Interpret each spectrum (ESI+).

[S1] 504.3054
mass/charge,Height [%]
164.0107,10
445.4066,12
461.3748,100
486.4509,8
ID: Ion formula C23H48NNaO7P+; adduct and structure open. This scan alone may not settle the call. Much of the strong signal is not assigned to this ion. It comes off at 23.2 min.

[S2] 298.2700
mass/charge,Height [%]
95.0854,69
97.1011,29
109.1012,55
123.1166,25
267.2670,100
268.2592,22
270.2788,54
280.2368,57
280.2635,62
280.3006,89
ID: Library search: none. Formula: undetermined. Losses from the precursor: CH2O to 268.2592. Small ions: 97.1011 C7H13+, 95.0854 C7H11+. It comes off at 23.3 min.

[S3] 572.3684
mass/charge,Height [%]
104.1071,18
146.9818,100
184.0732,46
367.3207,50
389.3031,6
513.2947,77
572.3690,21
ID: Ion C28H56NNaO7P+, likely [M+Na]+ of C28H56NO7P; structure open. Estimated probability 0.87. It comes off at 23.3 min.
Assigned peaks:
  572.3690 = C28H56NNaO7P+ precursor
  513.2947 = C25H47NaO7P+ (C3H9N lost)
  146.9818 = C2H5NaO4P+
  104.1071 = C5H14NO+

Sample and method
Species: Mus musculus; MERS coronavirus
Instrument: LTQ Orbitrap Velos
Preparation in this study: MPLEx chloroform/methanol extraction of lung homogenate; lipid (organic) phase analysed by LC-MS/MS on an LTQ Orbitrap Velos, positive mode, HSS T3 column.
Run details: method: lipidomics LC-MS/MS positive mode, LTQ Orbitrap Velos, HSS T3; time: day 4; strain: C57BL/6J-hDPP4; dose: 5x10^6 pfu; material: lung; treatment: icMERS-CoV MA1 infection, 5x10^6 pfu
Study: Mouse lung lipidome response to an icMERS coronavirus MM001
